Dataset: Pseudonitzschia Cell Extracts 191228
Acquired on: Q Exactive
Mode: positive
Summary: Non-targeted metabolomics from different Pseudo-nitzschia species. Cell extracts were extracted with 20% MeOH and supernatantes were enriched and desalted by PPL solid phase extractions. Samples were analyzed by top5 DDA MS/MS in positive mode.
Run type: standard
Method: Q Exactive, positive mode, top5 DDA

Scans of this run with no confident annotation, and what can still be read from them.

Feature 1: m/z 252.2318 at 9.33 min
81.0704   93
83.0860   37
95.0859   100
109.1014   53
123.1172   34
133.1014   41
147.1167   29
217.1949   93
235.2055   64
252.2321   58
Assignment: C16H30NO+; most likely C16H29NO as [M+H]+. No structure assigned. (p = 0.80).
Peak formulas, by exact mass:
- m/z 252.2321 C16H30NO+ precursor
- m/z 235.2055 C16H27O+ (NH3 lost)
- m/z 217.1949 C16H25+ (H2O + NH3 lost)
- m/z 133.1014 C10H13+ (C6H17NO lost)
- m/z 123.1172 C9H15+ (C7H15NO lost)
- m/z 109.1014 C8H13+ (C8H17NO lost)
- m/z 95.0859 C7H11+ (C9H19NO lost)
- m/z 83.0860 C6H11+ (C10H19NO lost)
- m/z 81.0704 C6H9+ (C10H21NO lost)

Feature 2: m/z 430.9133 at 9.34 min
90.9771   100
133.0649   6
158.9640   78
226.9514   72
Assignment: Likely salt cluster ion: C6H6O12Na7+. (p = 0.84)

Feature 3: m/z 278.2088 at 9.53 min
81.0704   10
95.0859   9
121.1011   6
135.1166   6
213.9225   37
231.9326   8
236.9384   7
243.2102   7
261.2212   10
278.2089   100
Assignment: Composition C15H29NNaO2+; not identified further. Another ion of the same compound would help confirm this.

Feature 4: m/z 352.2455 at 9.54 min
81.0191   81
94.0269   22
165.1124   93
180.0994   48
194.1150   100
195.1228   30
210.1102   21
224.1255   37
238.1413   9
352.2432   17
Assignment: C18H35NNaO4+; most likely C18H35NO4 as [M+Na]+. No structure assigned. (p = 0.73).
Structure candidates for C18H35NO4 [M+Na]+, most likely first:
- 0.19 CCCCCCCCC1OOC(CCCCCCCC(N)=O)O1 (in silico)
- 0.81 not listed
Peak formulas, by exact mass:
- m/z 352.2432 C18H35NNaO4+ precursor
- m/z 238.1413 C11H21NNaO3+ (C7H14O lost)
- m/z 224.1255 C10H19NNaO3+ (C8H16O lost)
- m/z 210.1102 C9H17NNaO3+ (C9H18O lost)
- m/z 194.1150 C9H17NNaO2+ (C9H18O2 lost)
- m/z 180.0994 C8H15NNaO2+ (C10H20O2 lost)
- m/z 165.1124 C7H17O4+ (C11H18NNa lost)
- m/z 94.0269 C3H5NNaO+
- m/z 81.0191 CH5O4+

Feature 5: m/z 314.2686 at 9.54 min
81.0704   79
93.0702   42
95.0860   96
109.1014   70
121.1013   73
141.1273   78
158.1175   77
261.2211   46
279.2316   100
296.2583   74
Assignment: Composition C18H36NO3+; not identified further. (p = 1.00).
Peak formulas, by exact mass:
- m/z 296.2583 C18H34NO2+ (H2O lost)
- m/z 261.2211 C18H29O+ (2 H2O + NH3 lost)
- m/z 158.1175 C8H16NO2+ (C10H20O lost)
- m/z 141.1273 C9H17O+ (C9H19NO2 lost)
- m/z 121.1013 C9H13+ (C9H23NO3 lost)
- m/z 109.1014 C8H13+
- m/z 95.0860 C7H11+
- m/z 93.0702 C7H9+
- m/z 81.0704 C6H9+

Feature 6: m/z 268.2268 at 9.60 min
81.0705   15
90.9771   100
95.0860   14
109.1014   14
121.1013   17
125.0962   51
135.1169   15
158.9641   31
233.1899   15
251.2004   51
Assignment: Ion formula probably C16H30NO2+. (p = 0.53).
Peak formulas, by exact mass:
- m/z 251.2004 C16H27O2+ (NH3 lost)
- m/z 233.1899 C16H25O+ (H2O + NH3 lost)
- m/z 135.1169 C10H15+ (C6H15NO2 lost)
- m/z 125.0962 C8H13O+ (C8H17NO lost)
- m/z 121.1013 C9H13+ (C7H17NO2 lost)
- m/z 109.1014 C8H13+ (C8H17NO2 lost)
- m/z 95.0860 C7H11+ (C9H19NO2 lost)
- m/z 81.0705 C6H9+ (C10H21NO2 lost)

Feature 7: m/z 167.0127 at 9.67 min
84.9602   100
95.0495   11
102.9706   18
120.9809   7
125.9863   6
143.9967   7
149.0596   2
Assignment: Likely inorganic or metal-containing ion. (p = 0.80)

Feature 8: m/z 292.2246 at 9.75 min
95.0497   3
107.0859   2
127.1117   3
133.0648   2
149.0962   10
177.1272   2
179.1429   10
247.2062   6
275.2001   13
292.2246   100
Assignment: Composition C16H31NNaO2+; not identified further. Another ion of the same compound would help confirm this. (p = 0.96).
Peak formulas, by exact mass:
- m/z 292.2246 C16H31NNaO2+ precursor
- m/z 179.1429 C12H19O+ (C4H12NNaO lost)
- m/z 149.0962 C10H13O+ (C6H18NNaO lost)
- m/z 127.1117 C8H15O+ (C8H16NNaO lost)
- m/z 107.0859 C8H11+ (C8H20NNaO2 lost)
- m/z 95.0497 C6H7O+ (C10H24NNaO lost)

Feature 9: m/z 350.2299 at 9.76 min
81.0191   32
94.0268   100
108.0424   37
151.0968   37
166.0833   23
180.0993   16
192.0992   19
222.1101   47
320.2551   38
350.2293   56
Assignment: C18H33NNaO4+; most likely C18H33NO4 as [M+Na]+. No structure assigned. (p = 0.80).
Peak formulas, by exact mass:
- m/z 350.2293 C18H33NNaO4+ precursor
- m/z 222.1101 C10H17NNaO3+ (C8H16O lost)
- m/z 192.0992 C9H15NNaO2+ (C9H18O2 lost)
- m/z 180.0993 C8H15NNaO2+ (C10H18O2 lost)
- m/z 151.0968 C6H15O4+ (C12H18NNa lost)
- m/z 108.0424 C4H7NNaO+
- m/z 94.0268 C3H5NNaO+
- m/z 81.0191 CH5O4+

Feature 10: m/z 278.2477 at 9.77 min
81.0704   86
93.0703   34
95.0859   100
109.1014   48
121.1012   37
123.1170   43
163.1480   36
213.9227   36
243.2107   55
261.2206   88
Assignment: Likely the lipid FA 18:3 amide (C18H31NO, [M+H]+). (p = 0.75).
Peak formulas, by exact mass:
- m/z 243.2107 C18H27+ (H2O + NH3 lost)
- m/z 163.1480 C12H19+ (C6H13NO lost)
- m/z 123.1170 C9H15+ (C9H17NO lost)
- m/z 121.1012 C9H13+ (C9H19NO lost)
- m/z 109.1014 C8H13+ (C10H19NO lost)
- m/z 95.0859 C7H11+ (C11H21NO lost)
- m/z 93.0703 C7H9+ (C11H23NO lost)
- m/z 81.0704 C6H9+ (C12H23NO lost)

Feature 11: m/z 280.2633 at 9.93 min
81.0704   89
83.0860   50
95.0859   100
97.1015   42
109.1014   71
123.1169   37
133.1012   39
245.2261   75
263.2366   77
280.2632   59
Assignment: Likely the lipid FA 18:2 amide (C18H33NO, [M+H]+). (p = 0.79).
Peak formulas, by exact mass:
- m/z 280.2632 C18H34NO+ precursor
- m/z 245.2261 C18H29+ (H2O + NH3 lost)
- m/z 133.1012 C10H13+ (C8H21NO lost)
- m/z 123.1169 C9H15+ (C9H19NO lost)
- m/z 109.1014 C8H13+ (C10H21NO lost)
- m/z 97.1015 C7H13+ (C11H21NO lost)
- m/z 95.0859 C7H11+ (C11H23NO lost)
- m/z 83.0860 C6H11+ (C12H23NO lost)
- m/z 81.0704 C6H9+ (C12H25NO lost)

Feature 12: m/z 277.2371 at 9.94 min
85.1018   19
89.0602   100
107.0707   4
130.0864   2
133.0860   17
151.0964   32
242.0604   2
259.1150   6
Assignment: Likely 2-[2-(2-nonoxyethoxy)ethoxy]ethanol, CCCCCCCCCOCCOCCOCCO (C15H32O4, [M+H]+). Likely class: Organooxygen compounds. (p = 0.73).
Structure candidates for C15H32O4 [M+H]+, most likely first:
- 0.73 2-[2-(2-nonoxyethoxy)ethoxy]ethanol, CCCCCCCCCOCCOCCOCCO
- 0.03 2-[2-[2-(2-methyloctoxy)ethoxy]ethoxy]ethanol, CCCCCCC(C)COCCOCCOCCO
- 0.24 not listed
Peak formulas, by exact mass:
- m/z 151.0964 C6H15O4+ (piece *OCCOCCOCCO)
- m/z 107.0707 C4H11O3+ (piece *OCCOCCO)
- m/z 85.1018 C6H13+ (piece *CCCCCC)

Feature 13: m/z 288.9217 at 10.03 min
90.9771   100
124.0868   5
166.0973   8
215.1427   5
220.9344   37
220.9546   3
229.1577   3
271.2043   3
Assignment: Likely inorganic or metal-containing ion. A better scan would help confirm this. (p = 0.78)

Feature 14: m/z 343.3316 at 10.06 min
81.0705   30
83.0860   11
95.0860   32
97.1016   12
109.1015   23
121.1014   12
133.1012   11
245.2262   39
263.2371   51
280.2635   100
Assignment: No annotation.

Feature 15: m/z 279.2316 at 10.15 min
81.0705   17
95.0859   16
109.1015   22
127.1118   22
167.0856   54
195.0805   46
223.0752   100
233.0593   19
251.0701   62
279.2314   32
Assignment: Composition C18H31O2+; not identified further. Another ion of the same compound would help confirm this. Much of the strong signal is not assigned to this ion.

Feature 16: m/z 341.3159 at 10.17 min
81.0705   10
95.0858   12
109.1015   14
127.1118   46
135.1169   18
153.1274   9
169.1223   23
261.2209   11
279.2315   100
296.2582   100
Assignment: Ion formula probably C20H41N2O2+. (p = 0.69).
Peak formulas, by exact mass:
- m/z 296.2582 C18H34NO2+ (C2H7N lost)
- m/z 169.1223 C10H17O2+ (C10H24N2 lost)
- m/z 153.1274 C10H17O+ (C10H24N2O lost)
- m/z 135.1169 C10H15+
- m/z 127.1118 C8H15O+
- m/z 109.1015 C8H13+
- m/z 95.0858 C7H11+
- m/z 81.0705 C6H9+

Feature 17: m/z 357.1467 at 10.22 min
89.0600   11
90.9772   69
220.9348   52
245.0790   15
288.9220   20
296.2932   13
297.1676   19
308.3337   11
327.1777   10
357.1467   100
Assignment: No confident match or formula.

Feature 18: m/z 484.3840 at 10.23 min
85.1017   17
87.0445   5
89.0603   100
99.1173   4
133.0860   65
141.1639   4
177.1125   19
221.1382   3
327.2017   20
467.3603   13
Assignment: Tentatively CCCCCCCCCCOCCOCCOCCOCCOCCOCCOCCO or a related isomer (C24H50O8, [M+NH4]+). Likely class: Organooxygen compounds. (p = 0.65).
Structure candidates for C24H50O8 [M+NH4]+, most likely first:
- 0.65 CCCCCCCCCCOCCOCCOCCOCCOCCOCCOCCO
- 0.35 not listed
Peak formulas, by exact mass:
- m/z 467.3603 C24H51O8+ (NH3 lost)
- m/z 327.2017 C14H31O8+ (C10H23N lost)
- m/z 177.1125 C8H17O4+
- m/z 133.0860 C6H13O3+
- m/z 89.0603 C4H9O2+
- m/z 87.0445 C4H7O2+
- m/z 85.1017 C6H13+

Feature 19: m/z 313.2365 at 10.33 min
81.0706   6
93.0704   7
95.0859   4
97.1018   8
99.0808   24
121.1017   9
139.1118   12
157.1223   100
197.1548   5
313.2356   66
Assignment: Possibly a dimer of the ion at 157.1223. Tentative formulas, best first: C18H33O4+ (score 0.52, explains 88%). The first would be C18H32O4 as [M+H]+. Under C18H33O4+: peaks explained: 197.1548 C12H21O2+, 157.1223 C9H17O2+, 139.1118 C9H15O+, 121.1017 C9H13+, 99.0808 C6H11O+, 97.1018 C7H13+, 95.0859 C7H11+, 93.0704 C7H9+, 81.0706 C6H9+.

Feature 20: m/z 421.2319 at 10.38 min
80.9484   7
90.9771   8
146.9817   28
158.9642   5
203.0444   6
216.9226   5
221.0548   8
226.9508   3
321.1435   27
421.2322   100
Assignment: C18H39NaO7P+; most likely C18H39O7P as [M+Na]+. No structure assigned.

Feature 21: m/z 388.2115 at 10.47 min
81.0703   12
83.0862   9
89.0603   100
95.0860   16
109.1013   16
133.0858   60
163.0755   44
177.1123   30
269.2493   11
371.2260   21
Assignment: Ion formula probably C22H30NO5+. (p = 0.64).
Peak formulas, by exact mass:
- m/z 163.0755 C10H11O2+
- m/z 109.1013 C8H13+
- m/z 95.0860 C7H11+
- m/z 83.0862 C6H11+
- m/z 81.0703 C6H9+

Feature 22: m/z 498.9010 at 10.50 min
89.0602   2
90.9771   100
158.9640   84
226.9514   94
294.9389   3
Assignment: Likely salt cluster ion: C7H3O10F6Na6+. (p = 0.96)

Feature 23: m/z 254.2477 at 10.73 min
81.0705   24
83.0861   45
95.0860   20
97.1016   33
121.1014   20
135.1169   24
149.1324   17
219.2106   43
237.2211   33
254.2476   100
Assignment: C16H32NO+; most likely C16H31NO as [M+H]+. No structure assigned. Likely class: Fatty Acyls. (p = 0.88).
Peak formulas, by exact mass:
- m/z 254.2476 C16H32NO+ precursor
- m/z 237.2211 C16H29O+ (NH3 lost)
- m/z 219.2106 C16H27+ (H2O + NH3 lost)
- m/z 135.1169 C10H15+ (C6H17NO lost)
- m/z 121.1014 C9H13+ (C7H19NO lost)
- m/z 97.1016 C7H13+ (C9H19NO lost)
- m/z 95.0860 C7H11+ (C9H21NO lost)
- m/z 83.0861 C6H11+ (C10H21NO lost)
- m/z 81.0705 C6H9+ (C10H23NO lost)

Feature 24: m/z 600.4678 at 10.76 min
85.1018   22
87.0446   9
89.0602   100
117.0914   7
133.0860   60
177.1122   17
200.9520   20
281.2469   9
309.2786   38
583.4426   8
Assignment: C30H66NO10+; most likely C30H62O10 as [M+NH4]+. No structure assigned. Likely class: Organooxygen compounds. A better scan would help confirm this. (p = 0.93).
Structure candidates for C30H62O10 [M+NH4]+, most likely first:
- 0.46 CCCCCCCCCCOCC(C)OCC(C)OCCOCCOCCOCCOCCOCCOCCO
- 0.03 Polidocanol, CCCCCCCCCCCCOCCOCCOCCOCCOCCOCCOCCOCCOCCO
- 0.51 not listed
Peak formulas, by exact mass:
- m/z 583.4426 C30H63O10+ (NH3 lost)
- m/z 177.1122 C8H17O4+
- m/z 133.0860 C6H13O3+
- m/z 117.0914 C6H13O2+
- m/z 89.0602 C4H9O2+
- m/z 87.0446 C4H7O2+
- m/z 85.1018 C6H13+

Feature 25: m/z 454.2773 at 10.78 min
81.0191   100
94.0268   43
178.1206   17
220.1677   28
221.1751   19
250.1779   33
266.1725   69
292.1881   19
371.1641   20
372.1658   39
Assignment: Ion formula probably C22H41NNaO7+. (p = 0.59).
Peak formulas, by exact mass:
- m/z 292.1881 C15H27NNaO3+ (C7H14O4 lost)
- m/z 266.1725 C13H25NNaO3+ (C9H16O4 lost)
- m/z 250.1779 C13H25NNaO2+
- m/z 221.1751 C11H25O4+
- m/z 220.1677 C12H23NNaO+
- m/z 178.1206 C9H17NNaO+
- m/z 94.0268 C3H5NNaO+
- m/z 81.0191 CH5O4+

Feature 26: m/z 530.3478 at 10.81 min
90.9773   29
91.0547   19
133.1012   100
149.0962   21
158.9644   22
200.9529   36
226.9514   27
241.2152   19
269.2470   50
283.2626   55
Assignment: Ion formula probably C31H48NO6+.

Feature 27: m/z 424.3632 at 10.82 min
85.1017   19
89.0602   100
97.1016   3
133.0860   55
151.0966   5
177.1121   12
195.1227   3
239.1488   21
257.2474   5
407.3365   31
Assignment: Likely Laureth-5, CCCCCCCCCCCCOCCOCCOCCOCCOCCO or a close isomer (C22H46O6, [M+NH4]+). Likely class: Organooxygen compounds. (p = 0.82).
Structure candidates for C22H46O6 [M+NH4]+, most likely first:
- 0.82 Laureth-5, CCCCCCCCCCCCOCCOCCOCCOCCOCCO
- 0.18 not listed
Peak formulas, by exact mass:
- m/z 239.1488 C10H23O6+ (C12H27N lost)
- m/z 151.0966 C6H15O4+
- m/z 85.1017 C6H13+

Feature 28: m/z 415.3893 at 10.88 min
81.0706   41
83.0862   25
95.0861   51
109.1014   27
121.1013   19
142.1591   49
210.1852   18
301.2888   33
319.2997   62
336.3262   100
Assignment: Tentative formulas, best first: C24H51N2O3+ (score 0.65, explains 85%). The first would be C24H50N2O3 as [M+H]+. Under C24H51N2O3+: peaks explained: 336.3262 C22H42NO+, 319.2997 C22H39O+, 301.2888 C22H37+, 210.1852 C13H24NO+, 142.1591 C9H20N+, 121.1013 C9H13+, 109.1014 C8H13+, 95.0861 C7H11+, 83.0862 C6H11+, 81.0706 C6H9+.

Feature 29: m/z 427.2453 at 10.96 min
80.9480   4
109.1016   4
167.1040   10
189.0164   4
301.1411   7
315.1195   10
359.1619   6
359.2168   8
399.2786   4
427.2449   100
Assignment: Ion formula probably C24H36NaO5+. Another ion of the same compound would help confirm this.

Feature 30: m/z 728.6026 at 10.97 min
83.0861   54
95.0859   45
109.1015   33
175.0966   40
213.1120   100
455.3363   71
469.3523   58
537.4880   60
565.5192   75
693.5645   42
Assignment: Ion formula probably C42H82NO8+.
Peak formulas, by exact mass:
- m/z 565.5192 C36H69O4+ (C6H13NO4 lost)
- m/z 537.4880 C34H65O4+ (C8H17NO4 lost)
- m/z 469.3523 C27H49O6+
- m/z 213.1120 C11H17O4+
- m/z 175.0966 C8H15O4+
- m/z 109.1015 C8H13+
- m/z 95.0859 C7H11+
- m/z 83.0861 C6H11+

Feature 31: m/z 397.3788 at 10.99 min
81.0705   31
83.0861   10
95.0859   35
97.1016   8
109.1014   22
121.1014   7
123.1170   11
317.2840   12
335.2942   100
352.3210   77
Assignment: Precursor loses C2H7N to 352.3210.

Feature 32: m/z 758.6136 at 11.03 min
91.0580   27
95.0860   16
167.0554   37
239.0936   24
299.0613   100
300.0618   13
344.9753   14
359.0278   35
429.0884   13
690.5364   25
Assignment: Likely siloxane background ion. (p = 0.95)

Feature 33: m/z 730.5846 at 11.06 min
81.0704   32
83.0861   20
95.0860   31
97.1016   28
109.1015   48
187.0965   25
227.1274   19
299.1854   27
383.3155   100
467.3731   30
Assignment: Unknown.

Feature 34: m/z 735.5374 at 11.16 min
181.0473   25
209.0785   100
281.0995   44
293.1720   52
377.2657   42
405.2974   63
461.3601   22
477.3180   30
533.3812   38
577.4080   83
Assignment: No confident match or formula.
